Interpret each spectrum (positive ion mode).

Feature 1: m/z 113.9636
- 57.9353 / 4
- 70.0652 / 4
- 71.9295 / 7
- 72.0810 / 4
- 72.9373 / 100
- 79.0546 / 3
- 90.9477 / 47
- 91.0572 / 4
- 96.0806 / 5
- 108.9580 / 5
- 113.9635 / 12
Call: Reads as iron adduct ion (FeC2H4NO+). Estimated probability 0.97. Elutes at 648 s.

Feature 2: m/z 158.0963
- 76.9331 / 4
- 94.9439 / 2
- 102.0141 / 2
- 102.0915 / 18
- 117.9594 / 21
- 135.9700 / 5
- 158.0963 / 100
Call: Reads as inorganic or metal-containing ion. This scan alone may not settle the call. Estimated probability 0.78. Elutes at 646 s.

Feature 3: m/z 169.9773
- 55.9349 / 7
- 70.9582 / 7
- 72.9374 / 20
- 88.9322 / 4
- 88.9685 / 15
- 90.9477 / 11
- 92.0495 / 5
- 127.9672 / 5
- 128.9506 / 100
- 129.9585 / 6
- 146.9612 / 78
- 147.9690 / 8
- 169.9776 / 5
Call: Reads as inorganic or metal-containing ion. Estimated probability 0.80. Elutes at 665 s.

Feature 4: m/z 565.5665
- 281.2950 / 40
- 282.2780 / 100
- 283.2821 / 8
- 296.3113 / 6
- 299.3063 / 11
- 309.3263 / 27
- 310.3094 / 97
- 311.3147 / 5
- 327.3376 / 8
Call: Tentatively N-[2-(hexadecanoylamino)ethyl]octadecanamide, CCCCCCCCCCCCCCCCCC(=O)NCCNC(=O)CCCCCCCCCCCCCCC or a related isomer (C36H72N2O2, [M+H]+). Class: Fatty Acyls. Estimated probability 0.52. Elutes at 669 s.
Peaks: 281.2950: C18H37N2+; 282.2780: C18H36NO+; 299.3063: C18H39N2O+; 309.3263: C20H41N2+; 310.3094: C20H40NO+; 327.3376: C20H43N2O+
Possible structures for C36H72N2O2 [M+H]+ (probability): N-[2-(hexadecanoylamino)ethyl]octadecanamide, CCCCCCCCCCCCCCCCCC(=O)NCCNC(=O)CCCCCCCCCCCCCCC (0.43); not listed (0.57)

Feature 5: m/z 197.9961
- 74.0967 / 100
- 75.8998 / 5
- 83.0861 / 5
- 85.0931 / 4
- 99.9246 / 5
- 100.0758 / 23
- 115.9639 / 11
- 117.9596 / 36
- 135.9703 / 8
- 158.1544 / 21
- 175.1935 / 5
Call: Reads as inorganic or metal-containing ion. This scan alone may not settle the call. Estimated probability 0.78. Elutes at 662 s.

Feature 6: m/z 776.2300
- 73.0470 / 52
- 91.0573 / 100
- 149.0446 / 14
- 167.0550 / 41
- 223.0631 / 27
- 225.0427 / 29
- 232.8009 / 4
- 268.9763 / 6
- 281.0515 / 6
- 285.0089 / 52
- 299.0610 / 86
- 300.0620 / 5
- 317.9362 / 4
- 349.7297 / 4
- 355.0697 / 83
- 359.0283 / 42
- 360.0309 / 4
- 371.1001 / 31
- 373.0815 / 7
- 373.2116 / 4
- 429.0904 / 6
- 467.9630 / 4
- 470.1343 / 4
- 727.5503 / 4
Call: Reads as siloxane background ion. Estimated probability 0.95. Elutes at 670 s.

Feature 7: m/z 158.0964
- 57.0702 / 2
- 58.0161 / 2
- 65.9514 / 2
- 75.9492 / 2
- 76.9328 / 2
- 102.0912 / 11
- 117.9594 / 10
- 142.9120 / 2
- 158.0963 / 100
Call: Reads as inorganic or metal-containing ion. This scan alone may not settle the call. Estimated probability 0.78. Elutes at 676 s.

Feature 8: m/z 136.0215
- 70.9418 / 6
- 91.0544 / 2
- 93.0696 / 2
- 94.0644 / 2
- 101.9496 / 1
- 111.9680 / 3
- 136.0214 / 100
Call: Reads as inorganic or metal-containing ion. This scan alone may not settle the call. Estimated probability 0.78. Elutes at 668 s.

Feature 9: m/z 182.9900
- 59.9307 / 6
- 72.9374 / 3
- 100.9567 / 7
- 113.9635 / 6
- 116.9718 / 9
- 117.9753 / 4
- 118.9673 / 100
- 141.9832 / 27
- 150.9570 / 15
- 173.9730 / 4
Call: Reads as inorganic or metal-containing ion. Estimated probability 0.80. Elutes at 658 s.

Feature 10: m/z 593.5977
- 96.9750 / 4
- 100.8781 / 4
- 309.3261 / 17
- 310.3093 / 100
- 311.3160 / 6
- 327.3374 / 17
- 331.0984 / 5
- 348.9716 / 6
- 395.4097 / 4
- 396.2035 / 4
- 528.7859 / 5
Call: Tentatively CCCCCCCCCCCCCCCCCC(=O)NCCNC(=O)CCCCCCCCCCCCCCCCC or a related isomer (C38H76N2O2, [M+H]+). Class: Fatty Acyls. Estimated probability 0.52. Elutes at 669 s.
Peaks: 309.3261: C20H41N2+; 310.3093: C20H40NO+; 327.3374: C20H43N2O+
Possible structures for C38H76N2O2 [M+H]+ (probability): CCCCCCCCCCCCCCCCCC(=O)NCCNC(=O)CCCCCCCCCCCCCCCCC (0.46); not listed (0.54)

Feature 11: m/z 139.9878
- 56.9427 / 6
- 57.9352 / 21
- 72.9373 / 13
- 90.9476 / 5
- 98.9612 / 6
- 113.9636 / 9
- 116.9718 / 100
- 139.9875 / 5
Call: Reads as inorganic or metal-containing ion. Estimated probability 0.80. Elutes at 672 s.

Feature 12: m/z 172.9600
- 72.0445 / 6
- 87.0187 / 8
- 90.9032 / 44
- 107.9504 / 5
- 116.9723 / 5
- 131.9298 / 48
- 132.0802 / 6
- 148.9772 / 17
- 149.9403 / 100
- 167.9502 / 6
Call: Reads as inorganic or metal-containing ion. Estimated probability 0.80. Elutes at 664 s.

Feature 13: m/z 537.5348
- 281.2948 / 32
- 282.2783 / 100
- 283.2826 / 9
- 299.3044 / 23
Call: Tentatively N-[2-(hexadecanoylamino)ethyl]hexadecanamide, CCCCCCCCCCCCCCCC(=O)NCCNC(=O)CCCCCCCCCCCCCCC or a related isomer (C34H68N2O2, [M+H]+). Class: Fatty Acyls. Estimated probability 0.51. Elutes at 667 s.
Peaks: 281.2948: C18H37N2+; 282.2783: C18H36NO+; 299.3044: C18H39N2O+
Possible structures for C34H68N2O2 [M+H]+ (probability): N-[2-(hexadecanoylamino)ethyl]hexadecanamide, CCCCCCCCCCCCCCCC(=O)NCCNC(=O)CCCCCCCCCCCCCCC (0.39); not listed (0.61)

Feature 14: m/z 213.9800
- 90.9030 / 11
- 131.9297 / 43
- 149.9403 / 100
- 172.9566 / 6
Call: Reads as inorganic or metal-containing ion. Estimated probability 0.80. Elutes at 671 s.

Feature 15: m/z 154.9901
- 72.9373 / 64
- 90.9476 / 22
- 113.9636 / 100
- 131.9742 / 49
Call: Reads as inorganic or metal-containing ion. Estimated probability 0.80. Elutes at 664 s.

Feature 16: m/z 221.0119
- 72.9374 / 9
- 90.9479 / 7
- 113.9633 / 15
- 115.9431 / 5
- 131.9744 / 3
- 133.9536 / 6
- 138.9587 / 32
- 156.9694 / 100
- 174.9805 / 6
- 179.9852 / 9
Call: Reads as inorganic or metal-containing ion. Estimated probability 0.80. Elutes at 645 s.

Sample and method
MS platform: Q Exactive
Run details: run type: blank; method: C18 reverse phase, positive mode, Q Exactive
Title: ONR Primary - Stool
Accession: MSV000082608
